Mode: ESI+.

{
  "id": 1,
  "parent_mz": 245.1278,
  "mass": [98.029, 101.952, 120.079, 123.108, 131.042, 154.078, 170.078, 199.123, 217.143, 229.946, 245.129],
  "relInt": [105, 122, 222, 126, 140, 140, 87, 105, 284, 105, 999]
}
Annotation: Tentative composition C14H17N2O2+. Elutes at 0.8 min.

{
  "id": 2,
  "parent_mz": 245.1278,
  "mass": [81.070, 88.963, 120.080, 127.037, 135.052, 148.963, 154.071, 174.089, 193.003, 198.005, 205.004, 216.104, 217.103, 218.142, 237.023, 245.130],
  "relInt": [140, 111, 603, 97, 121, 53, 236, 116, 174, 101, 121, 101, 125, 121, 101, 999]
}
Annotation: Tentatively cyclo(L-Phe-D-Pro), O=C1NC(Cc2ccccc2)C(=O)N2CCCC12 or a related isomer (C14H16N2O2, [M+H]+). Elutes at 2.1 min.

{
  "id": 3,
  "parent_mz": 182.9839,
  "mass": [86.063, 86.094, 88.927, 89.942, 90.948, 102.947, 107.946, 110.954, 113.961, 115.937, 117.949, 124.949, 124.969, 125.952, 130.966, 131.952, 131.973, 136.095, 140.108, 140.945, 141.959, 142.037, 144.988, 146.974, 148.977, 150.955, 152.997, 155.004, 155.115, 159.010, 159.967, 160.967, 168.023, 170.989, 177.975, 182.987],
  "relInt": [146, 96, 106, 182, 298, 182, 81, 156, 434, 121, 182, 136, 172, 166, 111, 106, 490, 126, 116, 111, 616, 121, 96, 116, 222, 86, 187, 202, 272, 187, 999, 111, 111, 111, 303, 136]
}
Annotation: Likely inorganic or metal-containing ion. A better scan would help confirm this. (p = 0.78). Elutes at 0.6 min.

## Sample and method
Species named by the depositors: Escherichia coli
Mass spectrometer: maXis 4G
Preparation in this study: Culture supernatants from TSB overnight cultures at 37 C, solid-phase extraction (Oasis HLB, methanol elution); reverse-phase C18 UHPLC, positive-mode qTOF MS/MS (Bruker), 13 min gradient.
Medium: tryptic soy broth
Extract: solid-phase extraction, methanol eluate
Material: culture supernatant
Dataset: AMG Bloom Attack
Tags: bacteria, cultures, bloom
